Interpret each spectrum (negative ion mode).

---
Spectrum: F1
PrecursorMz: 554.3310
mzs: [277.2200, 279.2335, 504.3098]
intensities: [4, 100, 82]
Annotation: Ranked ion formulas (unconfirmed): C29H48NO9- 0.70. The first would be C29H49NO9 as [M-H]-. If C29H48NO9-: peaks explained: 279.2335 C18H31O2-, 277.2200 C18H29O2-. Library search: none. Retention 169 s.

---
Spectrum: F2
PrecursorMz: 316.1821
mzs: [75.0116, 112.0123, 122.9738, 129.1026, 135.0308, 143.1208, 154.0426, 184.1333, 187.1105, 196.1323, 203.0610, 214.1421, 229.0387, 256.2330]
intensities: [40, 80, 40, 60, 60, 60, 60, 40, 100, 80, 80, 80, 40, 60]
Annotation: No confident formula. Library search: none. Retention 169 s.

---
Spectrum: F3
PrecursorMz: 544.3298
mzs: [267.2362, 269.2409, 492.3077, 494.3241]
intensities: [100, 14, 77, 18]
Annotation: Ranked ion formulas (unconfirmed): C28H50NO7S- 0.29. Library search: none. Retention 169 s.

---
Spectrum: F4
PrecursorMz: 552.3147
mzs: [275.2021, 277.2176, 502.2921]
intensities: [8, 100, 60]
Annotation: Ranked ion formulas (unconfirmed): C22H51NO12P- 0.08. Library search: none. Retention 169 s.

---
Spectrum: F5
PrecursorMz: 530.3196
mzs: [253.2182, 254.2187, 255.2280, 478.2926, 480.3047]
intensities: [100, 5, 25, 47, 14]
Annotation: Ranked ion formulas (unconfirmed): C27H49NO7P- 0.27. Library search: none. Retention 172 s.

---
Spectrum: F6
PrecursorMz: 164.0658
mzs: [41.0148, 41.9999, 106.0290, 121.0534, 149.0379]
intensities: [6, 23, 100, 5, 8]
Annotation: Ranked ion formulas (unconfirmed): C4H10N3O4- 0.23. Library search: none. Retention 173 s.

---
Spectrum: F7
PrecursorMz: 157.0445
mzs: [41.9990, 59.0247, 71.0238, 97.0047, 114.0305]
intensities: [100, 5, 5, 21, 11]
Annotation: Ranked ion formulas (unconfirmed): C6H9N2OS- 0.09. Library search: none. Retention 173 s.

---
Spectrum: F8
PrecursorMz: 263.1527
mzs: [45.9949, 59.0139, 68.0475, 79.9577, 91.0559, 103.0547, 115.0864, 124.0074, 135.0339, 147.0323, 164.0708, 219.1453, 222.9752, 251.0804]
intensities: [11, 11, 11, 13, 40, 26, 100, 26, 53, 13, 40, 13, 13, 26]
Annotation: Fragments with one fitting formula: 59.0139 C2H3O2-. No confident formula. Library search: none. Retention 173 s.

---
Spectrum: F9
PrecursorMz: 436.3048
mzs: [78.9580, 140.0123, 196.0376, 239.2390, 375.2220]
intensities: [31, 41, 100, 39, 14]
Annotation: Ranked ion formulas (unconfirmed): C25H42NO5- 0.60. The first would be C25H43NO5 as [M-H]-. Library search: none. Retention 174 s.

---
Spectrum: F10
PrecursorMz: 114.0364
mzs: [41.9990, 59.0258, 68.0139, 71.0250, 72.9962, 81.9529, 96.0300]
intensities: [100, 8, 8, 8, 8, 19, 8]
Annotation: No confident formula. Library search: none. Retention 174 s.

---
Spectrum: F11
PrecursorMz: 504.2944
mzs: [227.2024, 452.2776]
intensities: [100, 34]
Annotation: Ranked ion formulas (unconfirmed): C28H42NO7- 0.69. The first would be C28H43NO7 as [M-H]-. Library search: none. Retention 174 s.

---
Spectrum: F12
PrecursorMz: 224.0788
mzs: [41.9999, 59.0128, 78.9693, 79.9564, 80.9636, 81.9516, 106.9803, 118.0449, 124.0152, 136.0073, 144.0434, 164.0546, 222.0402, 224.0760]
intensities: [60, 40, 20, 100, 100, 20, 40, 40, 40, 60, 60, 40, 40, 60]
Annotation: Fragments with one fitting formula: 59.0128 C2H3O2-. No confident formula. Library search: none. Retention 175 s.

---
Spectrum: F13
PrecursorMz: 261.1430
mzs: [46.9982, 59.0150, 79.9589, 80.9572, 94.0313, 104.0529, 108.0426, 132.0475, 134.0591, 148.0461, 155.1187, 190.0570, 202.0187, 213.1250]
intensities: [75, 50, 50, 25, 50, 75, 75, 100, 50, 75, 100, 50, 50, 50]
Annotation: Fragments with one fitting formula: 59.0150 C2H3O2-. No confident formula. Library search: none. Retention 175 s.

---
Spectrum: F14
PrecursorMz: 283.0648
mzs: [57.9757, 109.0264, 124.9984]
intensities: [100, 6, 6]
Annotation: Ion formula probably C14H11N4OS-. Estimated probability 0.67. Retention 175 s.
Peak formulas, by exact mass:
  57.9757 CNS-

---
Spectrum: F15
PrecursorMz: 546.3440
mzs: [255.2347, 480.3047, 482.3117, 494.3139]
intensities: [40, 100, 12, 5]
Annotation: Ranked ion formulas (unconfirmed): C28H54NO5P2- 0.10. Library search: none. Retention 176 s.

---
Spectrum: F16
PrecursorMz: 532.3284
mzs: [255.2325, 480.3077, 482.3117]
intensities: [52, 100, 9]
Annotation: Ranked ion formulas (unconfirmed): C27H50NO7S- 0.34. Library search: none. Retention 176 s.

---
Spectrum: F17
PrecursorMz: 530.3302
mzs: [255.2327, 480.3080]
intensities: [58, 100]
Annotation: Ranked ion formulas (unconfirmed): C31H48NO4S- 0.43. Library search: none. Retention 177 s.

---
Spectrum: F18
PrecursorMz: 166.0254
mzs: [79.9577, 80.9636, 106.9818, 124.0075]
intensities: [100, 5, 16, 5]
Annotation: Reads as inorganic or metal-containing ion. Estimated probability 0.80. Retention 177 s.

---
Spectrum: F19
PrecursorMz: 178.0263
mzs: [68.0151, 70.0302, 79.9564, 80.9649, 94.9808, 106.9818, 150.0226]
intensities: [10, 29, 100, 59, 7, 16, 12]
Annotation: Reads as inorganic or metal-containing ion. Estimated probability 0.80. Retention 177 s.

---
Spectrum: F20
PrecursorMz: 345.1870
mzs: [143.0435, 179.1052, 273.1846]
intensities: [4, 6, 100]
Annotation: No confident formula. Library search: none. Retention 178 s.

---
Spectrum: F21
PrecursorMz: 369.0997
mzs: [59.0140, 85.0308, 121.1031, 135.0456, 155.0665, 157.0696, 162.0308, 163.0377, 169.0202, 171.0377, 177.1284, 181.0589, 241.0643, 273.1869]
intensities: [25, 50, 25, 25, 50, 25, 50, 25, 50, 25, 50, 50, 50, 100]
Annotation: Fragments with one fitting formula: 85.0308 C4H5O2-, 59.0140 C2H3O2-. No confident formula. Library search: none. The spectrum may be mixed. Retention 178 s.

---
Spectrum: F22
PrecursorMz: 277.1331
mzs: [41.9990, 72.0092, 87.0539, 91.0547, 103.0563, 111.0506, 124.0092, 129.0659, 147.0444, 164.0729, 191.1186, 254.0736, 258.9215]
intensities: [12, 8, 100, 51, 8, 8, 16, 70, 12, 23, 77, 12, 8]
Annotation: Fragments with one fitting formula: 103.0563 C8H7-, 72.0092 C2H2NO2-. No confident formula. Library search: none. Retention 179 s.

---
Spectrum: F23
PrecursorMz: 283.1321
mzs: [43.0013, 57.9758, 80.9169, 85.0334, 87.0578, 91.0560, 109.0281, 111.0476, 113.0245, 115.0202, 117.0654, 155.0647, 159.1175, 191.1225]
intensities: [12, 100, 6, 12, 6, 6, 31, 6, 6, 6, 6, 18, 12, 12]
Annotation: Fragments with one fitting formula: 111.0476 C6H7O2-, 87.0578 C3H7N2O-. No confident formula. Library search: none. Retention 179 s.

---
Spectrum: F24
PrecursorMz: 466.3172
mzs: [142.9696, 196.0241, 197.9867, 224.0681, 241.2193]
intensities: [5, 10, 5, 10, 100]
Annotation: Ranked ion formulas (unconfirmed): C23H48NO6S- 0.12. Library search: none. Retention 179 s.

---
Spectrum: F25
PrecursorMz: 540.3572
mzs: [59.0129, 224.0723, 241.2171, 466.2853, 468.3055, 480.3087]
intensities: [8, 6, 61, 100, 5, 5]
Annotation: Ranked ion formulas (unconfirmed): C26H56NO6P2- 0.58. If C26H56NO6P2-: assigned ions: 480.3087 C23H48NO5P2-, 468.3055 C22H48NO5P2-, 466.2853 C22H46NO5P2-, 241.2171 C15H29O2-, 59.0129 C2H3O2-. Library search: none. Retention 179 s.

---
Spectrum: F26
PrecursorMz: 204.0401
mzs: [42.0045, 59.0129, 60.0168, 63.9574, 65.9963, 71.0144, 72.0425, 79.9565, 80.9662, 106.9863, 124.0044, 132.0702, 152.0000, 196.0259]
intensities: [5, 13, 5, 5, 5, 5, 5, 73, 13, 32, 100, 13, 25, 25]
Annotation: Fragments with one fitting formula: 71.0144 C3H3O2-, 59.0129 C2H3O2-. No confident formula. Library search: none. Retention 179 s.

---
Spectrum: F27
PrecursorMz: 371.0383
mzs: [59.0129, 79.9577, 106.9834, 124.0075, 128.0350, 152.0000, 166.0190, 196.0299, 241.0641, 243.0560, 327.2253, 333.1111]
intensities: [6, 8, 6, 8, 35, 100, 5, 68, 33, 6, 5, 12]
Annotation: Fragments with one fitting formula: 59.0129 C2H3O2-. Ranked ion formulas (unconfirmed): C14H15N2O6S2- 0.11. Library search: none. Retention 179 s.

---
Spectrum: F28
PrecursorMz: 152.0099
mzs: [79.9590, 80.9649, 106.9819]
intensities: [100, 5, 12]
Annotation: Reads as inorganic or metal-containing ion. Estimated probability 0.80. Retention 180 s.

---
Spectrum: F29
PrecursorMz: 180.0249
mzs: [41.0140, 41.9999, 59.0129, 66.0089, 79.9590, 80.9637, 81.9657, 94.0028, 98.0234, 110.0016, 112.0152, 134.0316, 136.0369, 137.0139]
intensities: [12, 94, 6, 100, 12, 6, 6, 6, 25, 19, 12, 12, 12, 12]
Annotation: Neutral losses: CO2 to 136.0369. Fragments with one fitting formula: 59.0129 C2H3O2-. No confident formula. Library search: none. Retention 180 s.

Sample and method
Organism or sample type: Haliotis discus hannai
MS platform: ABI Sciex 5600 TripleTOF
Sample metadata: method: negative ion mode, HILIC; acclimation: 30 °C for 62 days; treatment: 31 °C acute heat for 3 hours; material: hepatopancreas; chromatography: HILIC; Acquity UPLC BEH Amide (100 x 2.1mm, 1.7µm); heat exposure: group H exposure to 31°C for 3hours
Title: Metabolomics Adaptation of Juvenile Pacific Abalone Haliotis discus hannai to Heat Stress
